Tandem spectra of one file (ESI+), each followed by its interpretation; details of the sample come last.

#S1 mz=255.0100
    (156.0681,540) C10H8N2+•
    (164.0257,107) C9H7ClN+ loss of C2H2ClNO
    (191.0369,1000) C10H8ClN2+ loss of CHClO
    (192.0447,508) C10H9ClN2+•
    (227.0137,571) C10H9Cl2N2+ loss of CO
    (236.9976,214) C11H7Cl2N2+ loss of H2O
    (255.0081,146) C11H9Cl2N2O+ precursor
Assignment: Ion C11H9Cl2N2O+, likely [M+H]+ of C11H8Cl2N2O; structure open. (p = 0.79). Observed at 216 s.
Candidates for C11H8Cl2N2O [M+H]+, with the chance of each: 5,8-dichloro-2,3,4,9-tetrahydropyrido[3,4-b]indol-1-one, O=C1NCCc2c1[nH]c1c(Cl)ccc(Cl)c21, p=0.10; none of these, p=0.90

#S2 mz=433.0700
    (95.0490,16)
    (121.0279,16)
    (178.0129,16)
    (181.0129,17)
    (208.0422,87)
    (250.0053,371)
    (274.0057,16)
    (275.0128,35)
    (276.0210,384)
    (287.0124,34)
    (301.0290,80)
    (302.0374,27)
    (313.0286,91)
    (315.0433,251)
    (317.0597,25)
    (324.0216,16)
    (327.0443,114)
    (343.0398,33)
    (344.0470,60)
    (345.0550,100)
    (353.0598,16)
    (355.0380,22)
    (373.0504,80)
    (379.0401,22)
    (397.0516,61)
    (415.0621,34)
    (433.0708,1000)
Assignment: Neutral losses: C2H4O2 to 373.0504, C5H8O4 to 301.0290. No formula scored well. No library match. Observed at 257 s.

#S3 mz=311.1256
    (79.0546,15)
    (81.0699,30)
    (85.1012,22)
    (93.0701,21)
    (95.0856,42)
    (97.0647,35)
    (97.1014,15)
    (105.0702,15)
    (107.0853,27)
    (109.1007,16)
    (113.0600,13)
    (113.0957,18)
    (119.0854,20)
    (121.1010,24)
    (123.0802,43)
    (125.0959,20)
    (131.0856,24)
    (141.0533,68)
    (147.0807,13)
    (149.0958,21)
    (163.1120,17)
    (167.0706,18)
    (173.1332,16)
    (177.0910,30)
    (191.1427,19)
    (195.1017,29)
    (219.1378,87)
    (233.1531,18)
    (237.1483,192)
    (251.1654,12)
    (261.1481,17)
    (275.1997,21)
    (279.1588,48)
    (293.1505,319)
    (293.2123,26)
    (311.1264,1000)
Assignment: Tentative composition C17H20NaO4+. This ion alone may not settle the call. Observed at 281 s.

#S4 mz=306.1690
    (83.0855,71) C6H11+
    (124.9805,45)
    (127.0388,32)
    (129.0698,53) C10H9+ loss of C7H15NO4
    (141.0696,352) C11H9+ loss of C6H15NO4
    (153.0697,473) C12H9+ loss of C5H15NO4
    (154.0772,55)
    (155.0852,289) C12H11+ loss of C5H13NO4
    (157.0646,39)
    (157.1007,53) C12H13+ loss of C5H11NO4
    (165.0705,36)
    (167.0855,332) C13H11+ loss of C4H13NO4
    (167.9935,413)
    (169.1010,1000) C13H13+ loss of C4H11NO4
    (171.0799,62) C12H11O+ loss of C5H13NO3
    (178.0785,129) C14H10+•
    (179.0855,979) C14H11+ loss of C3H13NO4
    (183.0804,82)
    (193.1010,754) C15H13+ loss of C2H11NO4
    (197.0957,360) C14H13O+ loss of C3H11NO3
    (201.0903,70) C13H13O2+ loss of C4H11NO2
    (211.1124,147) C15H15O+ loss of C2H9NO3
    (213.0911,436) C14H13O2+ loss of C3H11NO2
    (230.8401,35)
    (239.1063,187) C16H15O2+ loss of CH9NO2
    (257.1166,190) C16H17O3+ loss of CH7NO
Assignment: Tentative composition C17H24NO4+. (p = 0.83). Observed at 236 s.

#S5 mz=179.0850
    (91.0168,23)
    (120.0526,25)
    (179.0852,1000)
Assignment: Tentative composition C14H11+. Possibly formed in the source. Observed at 242 s.

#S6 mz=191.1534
    (127.1115,390)
    (148.1120,443) C10H14N+ loss of C2H5N
    (191.1537,1000) C12H19N2+ precursor
Assignment: Ion C12H19N2+, likely [M+H]+ of C12H18N2; structure open. This scan alone may not settle the call. (p = 0.87). Observed at 141 s.
Candidates for C12H18N2 [M+H]+, with the chance of each: 1-(2,3-dimethylphenyl)piperazine, Cc1cccc(N2CCNCC2)c1C, p=0.16; 1-(3,4-dimethylphenyl)piperazine, Cc1ccc(N2CCNCC2)cc1C, p=0.08; 1-(3,5-dimethylphenyl)piperazine, Cc1cc(C)cc(N2CCNCC2)c1, p=0.07; none of these, p=0.69

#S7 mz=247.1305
    (83.0856,238) C6H11+ loss of C7H9NaO3
    (101.0959,37) C6H13O+ loss of C7H7NaO2
    (124.0867,104)
    (195.0609,26)
    (247.1301,1000) C13H20NaO3+ precursor
Assignment: Tentative composition C13H20NaO3+. (p = 0.60). Observed at 231 s.
Candidates for C13H20O3 [M+Na]+, with the chance of each: Octyl 2-furoate, CCCCCCCCOC(=O)c1ccco1, p=0.12; none of these, p=0.88

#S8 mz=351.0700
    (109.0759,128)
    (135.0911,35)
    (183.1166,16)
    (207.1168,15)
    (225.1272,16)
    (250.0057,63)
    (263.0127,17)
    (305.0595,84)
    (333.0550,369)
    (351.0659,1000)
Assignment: Low-mass fragments fit 135.0911 C8H11N2+, 109.0759 C6H9N2+. No formula scored well. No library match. Observed at 227 s.

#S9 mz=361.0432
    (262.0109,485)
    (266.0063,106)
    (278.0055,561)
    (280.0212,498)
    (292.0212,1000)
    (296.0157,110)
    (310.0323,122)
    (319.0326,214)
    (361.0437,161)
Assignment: Neutral losses: C2H2O to 319.0326. Formula candidates: C12H14N2O9P+, score 0.18. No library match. Observed at 122 s.

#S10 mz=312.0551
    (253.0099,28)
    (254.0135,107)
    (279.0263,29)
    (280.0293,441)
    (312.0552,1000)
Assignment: Tentative composition C13H15N2O3S2+. The selected precursor is its M+1 isotope peak. Observed at 239 s.

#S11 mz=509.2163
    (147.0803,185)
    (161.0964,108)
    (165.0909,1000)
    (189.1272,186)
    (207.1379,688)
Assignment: Formula candidates: C29H33O8+, score 0.77; C21H37N2O10S+, score 0.14. Assuming C29H33O8+: fragment formulas: 207.1379 C13H19O2+, 189.1272 C13H17O+, 165.0909 C10H13O2+, 161.0964 C11H13O+, 147.0803 C10H11O+. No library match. Observed at 270 s.

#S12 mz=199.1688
    (79.0547,109) C6H7+ loss of C6H16O2
    (81.0700,253) C6H9+ loss of C6H14O2
    (83.0855,80) C6H11+ loss of C6H12O2
    (85.0648,89) C5H9O+ loss of C7H14O
    (91.0538,61) C7H7+ loss of C5H16O2
    (92.0575,33)
    (93.0700,185) C7H9+ loss of C5H14O2
    (95.0855,315) C7H11+ loss of C5H12O2
    (97.0648,607) C6H9O+ loss of C6H14O
    (97.1012,79) C7H13+ loss of C5H10O2
    (100.0756,78)
    (106.9919,19)
    (107.0855,104) C8H11+ loss of C4H12O2
    (109.1012,26) C8H13+ loss of C4H10O2
    (111.1168,19)
    (121.1011,195) C9H13+ loss of C3H10O2
    (125.0022,81)
    (135.1168,61) C10H15+ loss of C2H8O2
    (139.1117,32) C9H15O+ loss of C3H8O
    (158.0026,25)
    (163.1481,20)
    (199.1688,1000) C12H23O2+ precursor
Assignment: Ion C12H23O2+, likely [M+H]+ of C12H22O2; structure open. (p = 0.78). Observed at 176 s.

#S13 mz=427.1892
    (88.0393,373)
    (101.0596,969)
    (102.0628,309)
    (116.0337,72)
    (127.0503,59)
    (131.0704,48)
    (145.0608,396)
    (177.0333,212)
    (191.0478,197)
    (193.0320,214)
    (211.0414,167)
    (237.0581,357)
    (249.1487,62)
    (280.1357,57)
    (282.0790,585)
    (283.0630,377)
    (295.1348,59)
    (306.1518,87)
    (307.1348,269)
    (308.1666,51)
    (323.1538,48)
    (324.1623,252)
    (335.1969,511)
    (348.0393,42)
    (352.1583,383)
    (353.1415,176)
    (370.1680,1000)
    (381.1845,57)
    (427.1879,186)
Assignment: Neutral losses: C2H5NO2 to 352.1583. Formula candidates: C20H31N2O6S+, score 0.54. The first would be C20H30N2O6S as [M+H]+. Assuming C20H31N2O6S+: assigned ions: 381.1845 C19H29N2O4S+, 370.1680 C18H28NO5S+, 353.1415 C18H25O5S+, 352.1583 C18H26NO4S+, 335.1969 C18H27N2O4+, 324.1623 C17H26NO3S+, 323.1538 C14H27O6S+, 308.1666 C17H26NO2S+, 307.1348 C17H23O3S+, 306.1518 C17H24NO2S+, 295.1348 C16H23O3S+, 283.0630 C13H15O5S+, 282.0790 C13H16NO4S+, 280.1357 C15H22NO2S+, 249.1487 C15H21O3+, 237.0581 C12H13O3S+, 193.0320 C10H9O2S+, 191.0478 C6H11N2O3S+, 145.0608 C5H9N2O3+, 131.0704 C6H11O3+, 127.0503 C5H7N2O2+, 116.0337 C4H6NO3+, 101.0596 C5H9O2+, 88.0393 C3H6NO2+. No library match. Observed at 235 s.

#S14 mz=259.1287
    (79.0544,58) C6H7+ loss of C5H12N2O5
    (83.0492,18) C5H7O+ loss of C6H12N2O4
    (85.0288,8) C4H5O2+ loss of C7H14N2O3
    (88.9972,40)
    (91.0542,20) C7H7+ loss of C4H12N2O5
    (95.0490,177) C6H7O+ loss of C5H12N2O4
    (95.0856,12) C7H11+ loss of C4H8N2O5
    (96.9939,9)
    (104.9921,103)
    (105.0697,74) C8H9+ loss of C3H10N2O5
    (117.0694,18) C9H9+ loss of C2H10N2O5
    (119.0852,11) C9H11+ loss of C2H8N2O5
    (129.0698,51) C10H9+ loss of CH10N2O5
    (131.0854,40) C10H11+ loss of CH8N2O5
    (132.9870,72) C2HN2O5+ loss of C9H18
    (143.0854,47)
    (145.1007,21)
    (149.1662,10)
    (155.0853,70)
    (159.0804,13)
    (165.0697,12)
    (167.0857,16)
    (171.0797,17)
    (181.0647,24)
    (181.1006,53)
    (183.0799,23)
    (195.1173,55)
    (199.1111,100)
    (217.1217,14)
    (223.1112,62)
    (241.1219,19)
    (259.1278,1000) C11H19N2O5+ precursor
Assignment: Tentative composition C11H19N2O5+. The call may need more than this one scan. (p = 0.59). Observed at 272 s.

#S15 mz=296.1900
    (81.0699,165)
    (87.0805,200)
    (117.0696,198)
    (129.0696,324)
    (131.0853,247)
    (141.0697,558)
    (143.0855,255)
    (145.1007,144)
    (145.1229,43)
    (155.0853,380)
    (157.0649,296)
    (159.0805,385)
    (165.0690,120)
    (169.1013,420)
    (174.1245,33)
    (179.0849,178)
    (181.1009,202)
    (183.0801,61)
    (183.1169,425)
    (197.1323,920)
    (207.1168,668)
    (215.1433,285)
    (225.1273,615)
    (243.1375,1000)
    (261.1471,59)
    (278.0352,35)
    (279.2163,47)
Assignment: Low-mass fragments fit 145.1007 C11H13+, 131.0853 C10H11+, 117.0696 C9H9+, 87.0805 C5H11O+, 81.0699 C6H9+. No formula scored well. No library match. Observed at 197 s.

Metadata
Source: Pseudomonas
Acquired on: Q Exactive
Preparation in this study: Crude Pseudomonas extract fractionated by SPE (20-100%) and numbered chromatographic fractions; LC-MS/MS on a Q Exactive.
Sample: fraction: 10
Title: Fractions Pseudomonas
